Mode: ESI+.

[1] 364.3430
(85.1015, 15) C6H13+;
(89.0600, 86);
(107.0705, 7) C4H11O3+;
(130.0865, 3);
(133.0862, 15);
(151.0968, 100) C6H15O4+
Annotation: [M+NH4]+ of C20H42O4; a weak lead is 2-[2-(2-tetradecoxyethoxy)ethoxy]ethanol, CCCCCCCCCCCCCCOCCOCCOCCO or something close to it. Likely class: Organooxygen compounds. tR 12.1 min.
Ranked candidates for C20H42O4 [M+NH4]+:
- 2-[2-(2-tetradecoxyethoxy)ethoxy]ethanol, CCCCCCCCCCCCCCOCCOCCOCCO: 0.36
- something else: 0.64

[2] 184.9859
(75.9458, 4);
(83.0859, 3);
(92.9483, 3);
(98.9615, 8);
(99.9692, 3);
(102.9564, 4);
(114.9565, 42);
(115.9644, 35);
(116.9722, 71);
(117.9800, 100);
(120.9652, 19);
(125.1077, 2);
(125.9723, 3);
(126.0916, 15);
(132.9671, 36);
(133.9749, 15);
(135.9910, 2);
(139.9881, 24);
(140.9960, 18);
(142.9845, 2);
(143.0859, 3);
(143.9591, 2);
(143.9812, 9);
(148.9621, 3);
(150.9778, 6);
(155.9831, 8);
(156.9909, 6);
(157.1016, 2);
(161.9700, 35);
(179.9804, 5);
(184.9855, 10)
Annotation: Likely inorganic or metal-containing ion. tR 12.1 min.

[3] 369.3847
(86.0967, 3);
(95.0857, 2);
(324.3268, 100) C21H42NO+ (C2H7N lost);
(369.3845, 59) precursor
Annotation: [M+H]+ of C23H48N2O; probably Stearamidopropyl dimethylamine, CCCCCCCCCCCCCCCCCC(=O)NCCCN(C)C or a near isomer. Likely class: Fatty Acyls. tR 12.1 min.
Ranked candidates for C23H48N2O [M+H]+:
- Stearamidopropyl dimethylamine, CCCCCCCCCCCCCCCCCC(=O)NCCCN(C)C: 0.81
- something else: 0.19

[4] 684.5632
(81.0702, 6) C6H9+;
(83.0859, 9) C6H11+;
(85.0762, 3);
(85.1015, 100) C6H13+;
(89.0602, 4);
(93.0700, 4);
(95.0859, 8) C7H11+;
(97.1015, 6) C7H13+;
(99.0807, 4);
(99.1169, 10) C7H15+;
(101.0963, 10) C6H13O+;
(103.0757, 6) C5H11O2+;
(107.0858, 6) C8H11+;
(109.1014, 6) C8H13+;
(115.0757, 7) C6H11O2+;
(117.0912, 41) C6H13O2+;
(119.0859, 6) C9H11+;
(121.1011, 4) C9H13+;
(123.1173, 3);
(125.0964, 3);
(133.0866, 4);
(133.1012, 5);
(135.1169, 3);
(139.1490, 3);
(141.1638, 12) C10H21+;
(147.1175, 3);
(167.1072, 3);
(175.1334, 8) C9H19O3+;
(185.1896, 3);
(199.2064, 7) C13H27O+;
(233.1755, 4);
(243.2319, 3);
(257.2482, 11) C16H33O2+;
(279.1966, 3);
(447.3482, 3);
(461.3259, 3)
Annotation: Best ion formula, uncertain: C36H78NO10+. The call may need more than this one scan. tR 12.2 min.
Ranked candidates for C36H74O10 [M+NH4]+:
- CCCCCCCCCCCCCCCCCCOCCOCCOCCOCCOCCOCCOCCOCCOCCO: 0.19
- CCCCCCCCCCCCCCCCOCC(C)OCC(C)OCCOCCOCCOCCOCCOCCOCCO: 0.08
- something else: 0.73

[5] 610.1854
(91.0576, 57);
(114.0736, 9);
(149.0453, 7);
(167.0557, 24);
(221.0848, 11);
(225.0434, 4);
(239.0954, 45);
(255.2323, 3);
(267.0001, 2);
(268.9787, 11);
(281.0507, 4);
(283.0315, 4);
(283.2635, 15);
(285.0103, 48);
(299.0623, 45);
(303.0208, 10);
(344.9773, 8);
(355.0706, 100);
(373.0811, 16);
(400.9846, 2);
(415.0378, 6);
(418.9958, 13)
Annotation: Likely siloxane background ion. tR 12.2 min.

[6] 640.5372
(81.0703, 4);
(83.0858, 9) C6H11+;
(85.1014, 100) C6H13+;
(87.0444, 2);
(89.0601, 7);
(93.0700, 2);
(95.0859, 4);
(97.1012, 7) C7H13+;
(99.0807, 4) C6H11O+;
(99.1168, 9) C7H15+;
(101.0963, 7) C6H13O+;
(107.0859, 4) C8H11+;
(109.1016, 5) C8H13+;
(111.1171, 4) C8H15+;
(115.0755, 5) C6H11O2+;
(115.0868, 6);
(117.0912, 41) C6H13O2+;
(119.0857, 2);
(121.1012, 3);
(125.0960, 2);
(133.0859, 3);
(139.1487, 3);
(141.1641, 13) C10H21+;
(147.1169, 3);
(151.1118, 2);
(159.1173, 3);
(175.1331, 9) C9H19O3+;
(199.2058, 9) C13H27O+;
(233.1756, 5) C12H25O4+;
(255.2320, 5) C16H31O2+;
(257.2477, 15) C16H33O2+;
(283.2637, 45) C18H35O2+;
(311.2956, 4) C20H39O2+;
(315.2909, 2);
(381.3187, 3);
(447.3456, 2)
Annotation: Ion C34H74NO9+, likely [M+NH4]+ of C34H70O9; structure open. tR 12.2 min.
Ranked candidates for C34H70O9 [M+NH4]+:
- CCCCCCCCCCOCC(C)OCC(C)OCC(C)OCC(C)OCC(C)OCC(C)OCC(C)OCC(C)O (in silico): 0.15
- CCCCCCCCCCCCOCC(C)OCC(C)OCC(C)OCC(C)OCC(C)OCC(C)OCCOCCO: 0.04
- something else: 0.81

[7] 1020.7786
(87.0441, 3);
(97.1014, 4);
(99.0806, 4) C6H11O+;
(101.0963, 14) C6H13O+;
(115.0755, 7) C6H11O2+;
(115.1119, 69) C7H15O+;
(117.0912, 44) C6H13O2+;
(156.1388, 2);
(158.1179, 2);
(159.1385, 4);
(173.1540, 100) C10H21O2+;
(175.1331, 9) C9H19O3+;
(231.1966, 8) C13H27O3+;
(233.1749, 4) C12H25O4+;
(447.3463, 3)
Annotation: Best ion formula, uncertain: C52H110NO17+. tR 12.2 min.
Ranked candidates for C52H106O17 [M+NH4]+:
- CCCCOCC(C)OCC(C)OCC(C)OCC(C)OCC(C)OCC(C)OCC(C)OCC(C)OCC(C)OCC(C)OCC(C)OCC(C)OCC(C)OCC(C)OCC(C)OCC(C)O: 0.31
- something else: 0.69

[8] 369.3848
(86.0966, 3);
(95.0856, 2);
(324.3268, 100) C21H42NO+ (C2H7N lost);
(369.3844, 60) precursor
Annotation: [M+H]+ of C23H48N2O; probably Stearamidopropyl dimethylamine, CCCCCCCCCCCCCCCCCC(=O)NCCCN(C)C or a near isomer. tR 12.2 min.
Ranked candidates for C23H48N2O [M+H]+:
- Stearamidopropyl dimethylamine, CCCCCCCCCCCCCCCCCC(=O)NCCCN(C)C: 0.81
- something else: 0.19

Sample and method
Source given for the study: environmental samples
Instrument: Q Exactive
Preparation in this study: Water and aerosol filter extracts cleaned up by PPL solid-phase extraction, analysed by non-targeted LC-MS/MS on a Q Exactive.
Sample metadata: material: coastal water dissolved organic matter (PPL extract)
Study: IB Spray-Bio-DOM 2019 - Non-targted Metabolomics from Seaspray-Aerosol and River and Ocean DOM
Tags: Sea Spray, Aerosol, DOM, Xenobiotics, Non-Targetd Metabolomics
